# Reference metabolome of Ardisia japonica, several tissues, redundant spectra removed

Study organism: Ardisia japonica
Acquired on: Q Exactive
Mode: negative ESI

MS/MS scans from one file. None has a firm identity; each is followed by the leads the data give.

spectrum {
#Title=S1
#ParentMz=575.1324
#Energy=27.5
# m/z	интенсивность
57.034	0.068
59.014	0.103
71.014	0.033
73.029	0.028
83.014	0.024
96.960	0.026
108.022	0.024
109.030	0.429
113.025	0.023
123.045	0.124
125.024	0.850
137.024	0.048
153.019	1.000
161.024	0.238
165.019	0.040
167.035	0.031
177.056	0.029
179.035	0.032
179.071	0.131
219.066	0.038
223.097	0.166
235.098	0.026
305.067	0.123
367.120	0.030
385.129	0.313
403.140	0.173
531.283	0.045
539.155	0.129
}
Best ion formula, uncertain: C28H28ClO11-.
Annotated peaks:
57.034 = C3H5O-
59.014 = C2H3O2-
109.030 = C6H5O2-
123.045 = C7H7O2-
125.024 = C6H5O3-
137.024 = C7H5O3-
153.019 = C7H5O4-
161.024 = C9H5O3-
165.019 = C8H5O4-
179.071 = C10H11O3-
223.097 = C12H15O4-
305.067 = C15H13O7-
385.129 = C21H21O7-
403.140 = C21H23O8-
539.155 = C28H27O11- loss of HCl

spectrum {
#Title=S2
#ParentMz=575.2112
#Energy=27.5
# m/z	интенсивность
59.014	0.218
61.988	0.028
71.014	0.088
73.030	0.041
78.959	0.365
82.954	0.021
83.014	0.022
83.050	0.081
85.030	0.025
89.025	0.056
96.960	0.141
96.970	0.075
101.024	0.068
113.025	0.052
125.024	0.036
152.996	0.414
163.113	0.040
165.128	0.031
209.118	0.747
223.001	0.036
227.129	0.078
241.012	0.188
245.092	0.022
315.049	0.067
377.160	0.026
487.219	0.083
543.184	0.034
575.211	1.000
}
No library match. Tentative formulas, best first: C22H40O15P- (90% of fragment height). If C22H40O15P-: fragments: 543.184 C21H36O14P-, 315.049 C9H16O10P-, 241.012 C6H10O8P-, 227.129 C12H19O4-, 223.001 C6H8O7P-, 209.118 C12H17O3-, 165.128 C11H17O-, 163.113 C11H15O-, 152.996 C3H6O5P-, 125.024 C6H5O3-, 113.025 C5H5O3-, 101.024 C4H5O3-, 96.970 H2O4P-, 89.025 C3H5O3-, 83.050 C5H7O-, 78.959 O3P-, 73.030 C3H5O2-, 71.014 C3H3O2-, 59.014 C2H3O2-.

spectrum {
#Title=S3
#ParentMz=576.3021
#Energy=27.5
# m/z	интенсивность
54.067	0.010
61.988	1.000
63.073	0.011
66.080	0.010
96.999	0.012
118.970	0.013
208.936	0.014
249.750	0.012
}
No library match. Tentative formulas, best first: C27H46NO12- (57% of fragment height).

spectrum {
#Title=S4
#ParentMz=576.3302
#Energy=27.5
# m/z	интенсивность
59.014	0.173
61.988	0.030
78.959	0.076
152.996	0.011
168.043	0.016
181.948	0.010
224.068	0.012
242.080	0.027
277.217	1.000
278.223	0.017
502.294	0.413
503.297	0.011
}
C28H51NO9P-; most likely C26H48NO7P as [M+CH3COO]-. No structure assigned.
Annotated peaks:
59.014 = C2H3O2-
78.959 = O3P-
277.217 = C18H29O2-
502.294 = C25H45NO7P- loss of C3H6O2

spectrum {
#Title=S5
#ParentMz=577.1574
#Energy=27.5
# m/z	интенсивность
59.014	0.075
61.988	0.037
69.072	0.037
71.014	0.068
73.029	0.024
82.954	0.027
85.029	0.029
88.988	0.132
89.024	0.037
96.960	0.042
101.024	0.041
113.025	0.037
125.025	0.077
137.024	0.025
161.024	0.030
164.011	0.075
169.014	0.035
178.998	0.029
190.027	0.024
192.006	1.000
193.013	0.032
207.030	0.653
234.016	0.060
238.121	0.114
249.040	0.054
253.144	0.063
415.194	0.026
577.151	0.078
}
Best ion formula, uncertain: C27H29O14-.
Annotated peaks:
59.014 = C2H3O2-
71.014 = C3H3O2-
88.988 = C2HO4-
101.024 = C4H5O3-
125.025 = C6H5O3-
207.030 = C10H7O5-
238.121 = C13H18O4-•
249.040 = C12H9O6-
253.144 = C14H21O4-
577.151 = C27H29O14- precursor

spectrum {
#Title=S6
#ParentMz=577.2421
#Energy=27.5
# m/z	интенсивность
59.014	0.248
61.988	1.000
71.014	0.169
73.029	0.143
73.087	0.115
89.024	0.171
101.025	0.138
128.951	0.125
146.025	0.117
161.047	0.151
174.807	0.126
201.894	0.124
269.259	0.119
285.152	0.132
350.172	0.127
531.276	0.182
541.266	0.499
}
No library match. No confident formula. Losses from the precursor: HCl to 541.266. By mass alone: 101.025 C4H5O3-, 73.029 C3H5O2-, 71.014 C3H3O2-, 59.014 C2H3O2-.

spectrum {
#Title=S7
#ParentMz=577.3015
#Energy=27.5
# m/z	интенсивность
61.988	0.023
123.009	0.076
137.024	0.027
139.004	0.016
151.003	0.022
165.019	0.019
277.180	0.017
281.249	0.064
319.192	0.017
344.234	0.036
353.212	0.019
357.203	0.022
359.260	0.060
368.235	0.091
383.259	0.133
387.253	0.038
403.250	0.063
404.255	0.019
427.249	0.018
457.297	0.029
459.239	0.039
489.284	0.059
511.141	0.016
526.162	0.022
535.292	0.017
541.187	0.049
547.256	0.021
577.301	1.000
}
Best ion formula, uncertain: C31H45O10-.
Annotated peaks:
137.024 = C7H5O3-
165.019 = C8H5O4-
281.249 = C18H33O2-
319.192 = C19H27O4-
353.212 = C23H29O3-
359.260 = C23H35O3-
368.235 = C24H32O3-•
383.259 = C25H35O3-
387.253 = C24H35O4-
403.250 = C24H35O5-
427.249 = C26H35O5-
457.297 = C28H41O5-
459.239 = C26H35O7-
535.292 = C29H43O9- loss of C2H2O
547.256 = C29H39O10- loss of C2H6
577.301 = C31H45O10- precursor

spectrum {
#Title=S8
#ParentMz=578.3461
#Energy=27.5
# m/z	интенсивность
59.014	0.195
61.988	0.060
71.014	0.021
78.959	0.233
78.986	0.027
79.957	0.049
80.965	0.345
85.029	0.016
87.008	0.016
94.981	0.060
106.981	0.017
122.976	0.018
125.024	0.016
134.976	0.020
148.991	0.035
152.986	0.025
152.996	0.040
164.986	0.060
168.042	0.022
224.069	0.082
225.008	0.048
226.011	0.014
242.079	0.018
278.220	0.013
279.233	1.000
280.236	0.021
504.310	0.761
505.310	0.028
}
Likely the lipid LPC 18:2 (C26H50NO7P, [M+CH3COO]-).
Annotated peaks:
59.014 = C2H3O2-
78.959 = O3P-
152.996 = C3H6O5P-
224.069 = C7H15NO5P-
279.233 = C18H31O2-
504.310 = C25H47NO7P- loss of C3H6O2

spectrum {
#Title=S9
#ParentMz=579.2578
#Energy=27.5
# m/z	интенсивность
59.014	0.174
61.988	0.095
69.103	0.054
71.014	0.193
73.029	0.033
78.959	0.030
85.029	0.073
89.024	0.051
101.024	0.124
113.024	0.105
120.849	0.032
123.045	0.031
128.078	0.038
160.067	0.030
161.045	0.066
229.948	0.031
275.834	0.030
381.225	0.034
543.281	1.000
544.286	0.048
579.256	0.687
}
Best ion formula, uncertain: C27H44ClO11-.
Annotated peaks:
59.014 = C2H3O2-
71.014 = C3H3O2-
85.029 = C4H5O2-
89.024 = C3H5O3-
101.024 = C4H5O3-
113.024 = C5H5O3-
161.045 = C6H9O5-
543.281 = C27H43O11- loss of HCl
579.256 = C27H44ClO11- precursor

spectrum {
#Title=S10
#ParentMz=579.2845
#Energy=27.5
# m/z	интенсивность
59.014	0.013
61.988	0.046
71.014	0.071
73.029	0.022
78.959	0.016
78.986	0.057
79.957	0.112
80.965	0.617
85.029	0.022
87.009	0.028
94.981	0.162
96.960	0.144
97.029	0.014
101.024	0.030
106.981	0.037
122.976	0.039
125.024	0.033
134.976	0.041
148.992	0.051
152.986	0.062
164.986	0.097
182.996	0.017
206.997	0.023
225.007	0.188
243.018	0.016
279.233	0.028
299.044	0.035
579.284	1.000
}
Likely the lipid SQMG 18:2 (C27H48O11S, [M-H]-).
Annotated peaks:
71.014 = C3H3O2-
78.986 = CH3O2S-
80.965 = HO3S-
87.009 = C3H3O3-
94.981 = CH3O3S-
96.960 = HO4S-
101.024 = C4H5O3-
106.981 = C2H3O3S-
122.976 = C2H3O4S-
125.024 = C6H5O3-
134.976 = C3H3O4S-
148.992 = C4H5O4S-
152.986 = C3H5O5S-
164.986 = C4H5O5S-
225.007 = C6H9O7S-
279.233 = C18H31O2-
299.044 = C9H15O9S-
579.284 = C27H47O11S- precursor

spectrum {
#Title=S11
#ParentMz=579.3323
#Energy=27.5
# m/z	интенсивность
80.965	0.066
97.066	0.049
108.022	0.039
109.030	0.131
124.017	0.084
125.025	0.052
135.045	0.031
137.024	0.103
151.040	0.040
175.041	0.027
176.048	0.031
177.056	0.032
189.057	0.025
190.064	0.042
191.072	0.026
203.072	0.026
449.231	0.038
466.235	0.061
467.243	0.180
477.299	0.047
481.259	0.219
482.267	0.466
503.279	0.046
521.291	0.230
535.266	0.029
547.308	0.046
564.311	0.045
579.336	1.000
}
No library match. Tentative formulas, best first: C35H47O7- (89% of fragment height). Top candidate: [M-H]- of C35H48O7. If C35H47O7-: fragment formulas: 547.308 C34H43O6-, 521.291 C32H41O6-, 503.279 C32H39O5-, 481.259 C29H37O6-, 467.243 C28H35O6-, 203.072 C12H11O3-, 191.072 C11H11O3-, 189.057 C11H9O3-, 177.056 C10H9O3-, 175.041 C10H7O3-, 151.040 C8H7O3-, 137.024 C7H5O3-, 135.045 C8H7O2-, 125.025 C6H5O3-, 109.030 C6H5O2-, 97.066 C6H9O-.

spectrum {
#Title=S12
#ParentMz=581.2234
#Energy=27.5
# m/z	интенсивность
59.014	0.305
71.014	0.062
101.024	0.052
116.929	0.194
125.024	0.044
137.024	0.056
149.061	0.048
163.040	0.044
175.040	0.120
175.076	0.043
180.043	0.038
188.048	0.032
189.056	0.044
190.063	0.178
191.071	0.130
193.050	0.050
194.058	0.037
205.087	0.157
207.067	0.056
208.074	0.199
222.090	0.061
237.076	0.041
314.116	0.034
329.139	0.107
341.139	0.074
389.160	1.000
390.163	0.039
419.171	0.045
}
C28H37O13-; most likely C28H38O13 as [M-H]-. No structure assigned.
Annotated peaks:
59.014 = C2H3O2-
71.014 = C3H3O2-
101.024 = C4H5O3-
125.024 = C6H5O3-
137.024 = C7H5O3-
149.061 = C9H9O2-
163.040 = C9H7O3-
175.040 = C10H7O3-
175.076 = C11H11O2-
189.056 = C11H9O3-
190.063 = C11H10O3-•
191.071 = C11H11O3-
193.050 = C10H9O4-
205.087 = C12H13O3-
207.067 = C11H11O4-
208.074 = C11H12O4-•
237.076 = C12H13O5-
329.139 = C19H21O5-
341.139 = C20H21O5-
389.160 = C21H25O7-
419.171 = C22H27O8-

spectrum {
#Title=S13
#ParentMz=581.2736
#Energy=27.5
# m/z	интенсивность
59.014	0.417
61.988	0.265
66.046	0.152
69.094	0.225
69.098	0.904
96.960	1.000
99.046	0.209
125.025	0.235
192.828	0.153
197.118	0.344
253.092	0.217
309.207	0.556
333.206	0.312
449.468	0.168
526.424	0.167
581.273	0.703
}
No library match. No confident formula. By mass alone: 125.025 C6H5O3-, 99.046 C5H7O2-, 59.014 C2H3O2-.

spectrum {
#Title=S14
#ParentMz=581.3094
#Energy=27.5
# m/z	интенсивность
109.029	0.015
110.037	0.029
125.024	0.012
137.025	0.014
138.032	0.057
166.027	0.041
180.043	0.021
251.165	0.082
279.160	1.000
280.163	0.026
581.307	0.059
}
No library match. No confident formula.

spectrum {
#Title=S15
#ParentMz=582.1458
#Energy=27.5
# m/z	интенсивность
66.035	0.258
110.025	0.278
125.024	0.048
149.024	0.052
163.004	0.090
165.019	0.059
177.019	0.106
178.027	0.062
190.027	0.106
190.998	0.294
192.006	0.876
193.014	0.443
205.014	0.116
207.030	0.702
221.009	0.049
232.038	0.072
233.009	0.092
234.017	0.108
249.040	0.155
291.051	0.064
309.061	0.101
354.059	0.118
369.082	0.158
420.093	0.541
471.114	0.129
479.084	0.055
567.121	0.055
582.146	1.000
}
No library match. Tentative formulas, best first: C25H28NO15- (100% of fragment height). Top candidate: [M-H]- of C25H29NO15. If C25H28NO15-: fragments: 479.084 C21H19O13-, 471.114 C20H23O13-, 420.093 C19H18NO10-, 369.082 C16H17O10-, 309.061 C14H13O8-, 291.051 C14H11O7-, 249.040 C12H9O6-, 207.030 C10H7O5-, 193.014 C9H5O5-, 177.019 C9H5O4-, 165.019 C8H5O4-, 149.024 C8H5O3-, 125.024 C6H5O3-, 110.025 C5H4NO2-, 66.035 C4H4N-. Losses from the precursor: C6H10O5 to 420.093.

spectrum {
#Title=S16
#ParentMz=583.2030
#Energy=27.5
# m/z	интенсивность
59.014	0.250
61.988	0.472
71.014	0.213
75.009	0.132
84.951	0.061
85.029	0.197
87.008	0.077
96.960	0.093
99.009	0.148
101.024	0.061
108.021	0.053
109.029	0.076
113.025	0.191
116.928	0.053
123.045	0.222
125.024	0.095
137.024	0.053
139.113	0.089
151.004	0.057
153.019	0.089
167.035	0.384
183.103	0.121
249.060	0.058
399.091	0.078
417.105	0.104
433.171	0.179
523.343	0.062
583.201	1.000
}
Best ion formula, uncertain: C27H35O14-.
Annotated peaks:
59.014 = C2H3O2-
71.014 = C3H3O2-
75.009 = C2H3O3-
85.029 = C4H5O2-
87.008 = C3H3O3-
99.009 = C4H3O3-
101.024 = C4H5O3-
108.021 = C6H4O2-•
109.029 = C6H5O2-
113.025 = C5H5O3-
123.045 = C7H7O2-
125.024 = C6H5O3-
137.024 = C7H5O3-
139.113 = C9H15O-
153.019 = C7H5O4-
167.035 = C8H7O4-
183.103 = C10H15O3-
417.105 = C17H21O12-
433.171 = C19H29O11-
583.201 = C27H35O14- precursor

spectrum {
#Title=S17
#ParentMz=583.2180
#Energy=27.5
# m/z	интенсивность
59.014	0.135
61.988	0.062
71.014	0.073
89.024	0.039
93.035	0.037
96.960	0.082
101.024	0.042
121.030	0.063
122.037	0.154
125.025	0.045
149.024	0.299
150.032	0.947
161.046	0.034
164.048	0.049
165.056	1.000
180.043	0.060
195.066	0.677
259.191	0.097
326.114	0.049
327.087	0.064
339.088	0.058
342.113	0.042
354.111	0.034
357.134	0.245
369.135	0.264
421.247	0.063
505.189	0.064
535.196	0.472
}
[M-H]- of C31H36O11; a weak lead is buddlenol B, COc1cc(C(O)C(CO)Oc2c(OC)cc(C3Oc4c(OC)cc(C=CCO)cc4C3CO)cc2OC)ccc1O or something close to it.
Annotated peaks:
59.014 = C2H3O2-
71.014 = C3H3O2-
101.024 = C4H5O3-
121.030 = C7H5O2-
122.037 = C7H6O2-•
125.025 = C6H5O3-
149.024 = C8H5O3-
150.032 = C8H6O3-•
165.056 = C9H9O3-
195.066 = C10H11O4-
327.087 = C18H15O6-
339.088 = C19H15O6-
357.134 = C20H21O6-
369.135 = C21H21O6-
535.196 = C30H31O9- loss of CH4O2
Possible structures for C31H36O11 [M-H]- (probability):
buddlenol B, COc1cc(C(O)C(CO)Oc2c(OC)cc(C3Oc4c(OC)cc(C=CCO)cc4C3CO)cc2OC)ccc1O, p=0.35
Ficusesquilignan A, COc1cc(C(O)C(CO)Oc2ccc(C3OCC4C(c5cc(OC)c(O)c(OC)c5)OCC34)cc2OC)ccc1O, p=0.03
not listed, p=0.62

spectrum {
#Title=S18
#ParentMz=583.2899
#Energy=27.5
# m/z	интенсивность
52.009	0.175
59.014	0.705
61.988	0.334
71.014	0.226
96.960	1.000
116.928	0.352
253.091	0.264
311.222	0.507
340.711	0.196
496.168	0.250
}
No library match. No confident formula. By mass alone: 71.014 C3H3O2-, 59.014 C2H3O2-.

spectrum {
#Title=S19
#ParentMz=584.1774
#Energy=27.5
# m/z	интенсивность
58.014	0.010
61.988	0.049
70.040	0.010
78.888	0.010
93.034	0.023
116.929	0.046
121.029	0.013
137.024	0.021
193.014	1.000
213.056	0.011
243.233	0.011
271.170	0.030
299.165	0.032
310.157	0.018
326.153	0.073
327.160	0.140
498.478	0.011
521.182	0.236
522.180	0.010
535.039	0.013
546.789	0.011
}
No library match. Tentative formulas, best first: C29H30NO12- (78% of fragment height). Top candidate: [M-H]- of C29H31NO12. If C29H30NO12-: peaks explained: 327.160 C20H23O4-, 193.014 C9H5O5-.
